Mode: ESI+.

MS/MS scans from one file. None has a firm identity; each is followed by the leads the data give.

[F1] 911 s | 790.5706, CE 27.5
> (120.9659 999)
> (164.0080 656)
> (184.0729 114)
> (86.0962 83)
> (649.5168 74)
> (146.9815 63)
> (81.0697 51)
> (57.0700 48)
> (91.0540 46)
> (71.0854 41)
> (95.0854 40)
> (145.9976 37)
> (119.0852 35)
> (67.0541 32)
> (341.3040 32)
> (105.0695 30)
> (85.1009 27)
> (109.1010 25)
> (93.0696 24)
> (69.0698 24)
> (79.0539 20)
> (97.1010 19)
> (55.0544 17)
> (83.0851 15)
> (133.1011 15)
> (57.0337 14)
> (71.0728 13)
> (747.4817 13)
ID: Best ion formula, uncertain: C44H82NNaO7P+. This ion alone may not settle the call. Much of the strong signal is not assigned to this ion.

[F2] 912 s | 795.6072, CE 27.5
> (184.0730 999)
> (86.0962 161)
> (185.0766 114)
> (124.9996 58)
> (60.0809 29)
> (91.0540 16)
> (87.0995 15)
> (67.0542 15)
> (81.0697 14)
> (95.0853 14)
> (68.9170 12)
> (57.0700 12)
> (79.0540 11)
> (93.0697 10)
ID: Probably PC O-38:5, C46H84NO7P, as [M+H]+. The selected precursor is its M+1 isotope peak. (p = 0.88)

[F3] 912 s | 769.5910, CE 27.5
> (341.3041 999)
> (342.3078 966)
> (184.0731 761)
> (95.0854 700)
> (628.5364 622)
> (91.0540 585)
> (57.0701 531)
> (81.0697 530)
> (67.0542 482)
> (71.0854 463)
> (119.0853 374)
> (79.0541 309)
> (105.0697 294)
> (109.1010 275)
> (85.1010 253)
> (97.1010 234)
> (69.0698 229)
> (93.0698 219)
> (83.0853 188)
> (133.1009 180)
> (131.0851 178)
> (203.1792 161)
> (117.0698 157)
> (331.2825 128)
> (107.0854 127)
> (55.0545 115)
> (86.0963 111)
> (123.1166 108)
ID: Probably PC O-36:4, C44H82NO7P, as [M+H]+. The selected precursor is its M+1 isotope peak. (p = 0.79)

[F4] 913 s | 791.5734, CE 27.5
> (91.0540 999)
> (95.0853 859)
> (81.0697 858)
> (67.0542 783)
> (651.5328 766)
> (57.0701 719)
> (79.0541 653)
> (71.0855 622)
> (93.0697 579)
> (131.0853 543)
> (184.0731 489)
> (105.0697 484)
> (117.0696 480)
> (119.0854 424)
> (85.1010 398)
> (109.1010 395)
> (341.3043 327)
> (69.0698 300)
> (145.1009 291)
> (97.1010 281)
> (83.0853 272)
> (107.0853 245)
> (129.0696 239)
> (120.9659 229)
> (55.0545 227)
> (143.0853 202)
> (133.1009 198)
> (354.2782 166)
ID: Best ion formula, uncertain: C44H82NNaO7P+. Class: Glycerophospholipids. The selected precursor is its M+1 isotope peak. (p = 0.86)

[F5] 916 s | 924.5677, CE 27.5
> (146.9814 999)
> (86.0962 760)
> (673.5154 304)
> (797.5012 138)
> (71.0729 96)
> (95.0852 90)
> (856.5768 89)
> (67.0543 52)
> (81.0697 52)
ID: Low-mass fragments fit 95.0852 C7H11+, 86.0962 C5H12N+, 81.0697 C6H9+, 67.0543 C5H7+. Commonly read as 86.0962 (leucine or isoleucine immonium), though other structures fit.

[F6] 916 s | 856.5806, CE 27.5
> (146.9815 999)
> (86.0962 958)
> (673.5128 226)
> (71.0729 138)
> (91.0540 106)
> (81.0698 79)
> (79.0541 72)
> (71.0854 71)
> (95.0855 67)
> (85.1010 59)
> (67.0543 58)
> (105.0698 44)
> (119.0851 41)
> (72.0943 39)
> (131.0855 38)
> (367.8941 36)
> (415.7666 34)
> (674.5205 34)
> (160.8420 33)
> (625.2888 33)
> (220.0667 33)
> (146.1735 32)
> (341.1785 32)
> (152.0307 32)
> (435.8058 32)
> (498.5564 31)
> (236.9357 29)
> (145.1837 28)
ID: Probably PC 40:6, C48H84NO8P, as [M+Na]+. (p = 0.89).
Peak assignments: 67.0543 C5H7+; 71.0854 C5H11+; 79.0541 C6H7+; 81.0698 C6H9+; 85.1010 C6H13+; 86.0962 C5H12N+; 91.0540 C7H7+; 95.0855 C7H11+; 105.0698 C8H9+; 119.0851 C9H11+; 146.9815 C2H5NaO4P+; 673.5128 C36H75NaO7P+

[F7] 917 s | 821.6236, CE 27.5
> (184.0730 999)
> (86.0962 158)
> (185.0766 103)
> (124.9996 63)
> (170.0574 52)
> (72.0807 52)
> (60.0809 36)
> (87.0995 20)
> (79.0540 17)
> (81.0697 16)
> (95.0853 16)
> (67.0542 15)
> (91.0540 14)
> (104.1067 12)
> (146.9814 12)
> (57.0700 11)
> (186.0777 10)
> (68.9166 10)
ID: Probably PC O-40:6, C48H86NO7P, as [M+H]+. The selected precursor is its M+1 isotope peak. (p = 0.70)

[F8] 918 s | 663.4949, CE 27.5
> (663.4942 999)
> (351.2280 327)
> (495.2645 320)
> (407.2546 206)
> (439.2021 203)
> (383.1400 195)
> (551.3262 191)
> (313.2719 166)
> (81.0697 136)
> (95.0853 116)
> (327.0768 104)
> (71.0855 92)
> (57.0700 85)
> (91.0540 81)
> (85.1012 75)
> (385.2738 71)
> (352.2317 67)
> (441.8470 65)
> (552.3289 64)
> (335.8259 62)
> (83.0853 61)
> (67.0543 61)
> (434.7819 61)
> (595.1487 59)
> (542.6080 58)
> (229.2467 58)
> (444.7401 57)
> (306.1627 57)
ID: Composition C41H68NaO5+; not identified further. This ion alone may not settle the call.

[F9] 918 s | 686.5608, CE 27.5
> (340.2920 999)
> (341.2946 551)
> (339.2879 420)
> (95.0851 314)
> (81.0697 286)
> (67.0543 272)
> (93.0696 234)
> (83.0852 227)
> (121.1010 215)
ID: Best ion formula, uncertain: C43H74NO5+. The selected precursor is its M+2 isotope peak. (p = 0.57)

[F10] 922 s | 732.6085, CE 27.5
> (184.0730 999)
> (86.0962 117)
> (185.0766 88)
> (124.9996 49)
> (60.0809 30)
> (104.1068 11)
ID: Composition C41H84N2O6P+; not identified further. The selected precursor is its M+1 isotope peak. (p = 0.96)

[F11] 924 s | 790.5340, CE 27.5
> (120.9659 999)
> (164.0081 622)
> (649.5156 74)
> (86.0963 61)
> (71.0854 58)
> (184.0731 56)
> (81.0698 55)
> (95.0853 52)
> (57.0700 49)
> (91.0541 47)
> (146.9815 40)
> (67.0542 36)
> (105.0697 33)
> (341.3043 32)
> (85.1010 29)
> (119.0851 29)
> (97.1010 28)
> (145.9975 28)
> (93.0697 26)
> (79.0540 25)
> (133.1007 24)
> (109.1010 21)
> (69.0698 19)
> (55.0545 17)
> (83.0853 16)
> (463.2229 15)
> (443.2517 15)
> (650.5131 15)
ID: Best ion formula, uncertain: C43H78NNaO8P+. Much of the strong signal is not assigned to this ion.

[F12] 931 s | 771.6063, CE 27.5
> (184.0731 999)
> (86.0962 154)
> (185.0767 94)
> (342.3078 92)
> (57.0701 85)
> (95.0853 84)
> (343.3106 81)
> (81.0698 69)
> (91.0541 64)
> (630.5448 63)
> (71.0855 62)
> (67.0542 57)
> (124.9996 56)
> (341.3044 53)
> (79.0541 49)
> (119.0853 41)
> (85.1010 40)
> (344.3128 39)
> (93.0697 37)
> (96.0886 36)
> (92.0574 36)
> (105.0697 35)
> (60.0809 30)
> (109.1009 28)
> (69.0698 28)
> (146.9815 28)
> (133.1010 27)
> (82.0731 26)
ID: Low-mass fragments fit 95.0853 C7H11+, 91.0541 C7H7+, 86.0962 C5H12N+, 81.0698 C6H9+, 71.0855 C5H11+, 67.0542 C5H7+, 57.0701 C4H9+.

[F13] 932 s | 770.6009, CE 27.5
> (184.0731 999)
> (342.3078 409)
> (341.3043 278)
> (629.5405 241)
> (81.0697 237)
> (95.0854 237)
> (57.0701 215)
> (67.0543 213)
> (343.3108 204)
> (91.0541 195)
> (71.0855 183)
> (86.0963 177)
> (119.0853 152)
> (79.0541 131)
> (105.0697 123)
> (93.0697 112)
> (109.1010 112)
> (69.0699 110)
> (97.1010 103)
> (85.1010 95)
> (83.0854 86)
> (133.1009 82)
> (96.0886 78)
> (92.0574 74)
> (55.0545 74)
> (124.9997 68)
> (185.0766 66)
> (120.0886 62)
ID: Low-mass fragments fit 133.1009 C10H13+, 119.0853 C9H11+, 109.1010 C8H13+, 105.0697 C8H9+, 97.1010 C7H13+, 95.0854 C7H11+, 93.0697 C7H9+, 91.0541 C7H7+, 86.0963 C5H12N+, 85.1010 C6H13+, 83.0854 C6H11+, 81.0697 C6H9+, 79.0541 C6H7+, 71.0855 C5H11+, 69.0699 C5H9+, 67.0543 C5H7+, 57.0701 C4H9+, 55.0545 C4H7+. Commonly read as 91.0541 (benzyl or tropylium), though other structures fit.

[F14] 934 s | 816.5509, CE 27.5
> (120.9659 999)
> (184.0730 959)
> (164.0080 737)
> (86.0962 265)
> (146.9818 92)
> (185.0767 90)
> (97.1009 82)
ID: Composition C45H80NNaO8P+; not identified further. This ion alone may not settle the call. (p = 0.96).
Peak assignments: 86.0962 C5H12N+; 97.1009 C7H13+; 146.9818 C2H5NaO4P+; 164.0080 C2H8NNaO4P+

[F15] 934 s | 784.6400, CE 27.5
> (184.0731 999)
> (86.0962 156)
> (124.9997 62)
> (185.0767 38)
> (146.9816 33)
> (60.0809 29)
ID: Probably SM 40:3;O2, C45H87N2O6P, as [M+H]+. The selected precursor is its M+1 isotope peak. (p = 0.84)

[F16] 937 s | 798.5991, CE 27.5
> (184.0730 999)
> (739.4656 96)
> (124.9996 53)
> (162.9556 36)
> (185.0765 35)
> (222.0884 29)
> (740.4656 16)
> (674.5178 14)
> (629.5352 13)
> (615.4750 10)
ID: Best ion formula, uncertain: C45H85NO8P+. Class: Glycerophospholipids. (p = 0.89).
Peak assignments: 124.9996 C2H6O4P+

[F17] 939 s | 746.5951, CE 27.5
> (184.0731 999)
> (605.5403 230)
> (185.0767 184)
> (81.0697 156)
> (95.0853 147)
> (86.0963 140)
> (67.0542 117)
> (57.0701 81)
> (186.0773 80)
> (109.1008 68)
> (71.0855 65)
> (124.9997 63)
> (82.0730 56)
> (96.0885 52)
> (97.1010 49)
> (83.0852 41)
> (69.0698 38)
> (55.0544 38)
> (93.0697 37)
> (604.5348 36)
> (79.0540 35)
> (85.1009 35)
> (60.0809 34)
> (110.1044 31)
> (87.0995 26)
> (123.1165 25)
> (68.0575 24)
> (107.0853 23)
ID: Low-mass fragments fit 109.1008 C8H13+, 95.0853 C7H11+, 86.0963 C5H12N+, 81.0697 C6H9+, 71.0855 C5H11+, 67.0542 C5H7+, 57.0701 C4H9+.

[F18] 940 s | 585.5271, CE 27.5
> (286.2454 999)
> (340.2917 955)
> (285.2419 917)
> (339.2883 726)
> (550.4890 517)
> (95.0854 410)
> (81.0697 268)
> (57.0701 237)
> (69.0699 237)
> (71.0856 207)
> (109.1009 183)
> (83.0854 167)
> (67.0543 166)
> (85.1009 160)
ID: Composition C35H70NO5+; not identified further. The selected precursor is its M+1 isotope peak. (p = 0.98)

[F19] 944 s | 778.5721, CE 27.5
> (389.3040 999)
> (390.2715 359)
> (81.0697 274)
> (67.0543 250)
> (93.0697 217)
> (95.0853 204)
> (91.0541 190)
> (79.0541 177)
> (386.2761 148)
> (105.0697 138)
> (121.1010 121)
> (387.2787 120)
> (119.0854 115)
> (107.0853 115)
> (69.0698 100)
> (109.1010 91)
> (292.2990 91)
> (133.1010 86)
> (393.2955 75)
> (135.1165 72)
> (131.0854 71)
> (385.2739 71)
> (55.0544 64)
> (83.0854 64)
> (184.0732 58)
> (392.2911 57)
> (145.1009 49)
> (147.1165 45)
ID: Best ion formula, uncertain: C45H81NO7P+. Class: Glycerophospholipids. (p = 0.86).
Peak assignments: 55.0544 C4H7+; 67.0543 C5H7+; 69.0698 C5H9+; 79.0541 C6H7+; 81.0697 C6H9+; 83.0854 C6H11+; 91.0541 C7H7+; 93.0697 C7H9+; 95.0853 C7H11+; 105.0697 C8H9+; 107.0853 C8H11+; 109.1010 C8H13+; 119.0854 C9H11+; 121.1010 C9H13+; 131.0854 C10H11+; 133.1010 C10H13+; 135.1165 C10H15+; 145.1009 C11H13+; 147.1165 C11H15+; 292.2990 C20H38N+; 385.2739 C25H37O3+; 389.3040 C25H41O3+; 392.2911 C20H43NO4P+
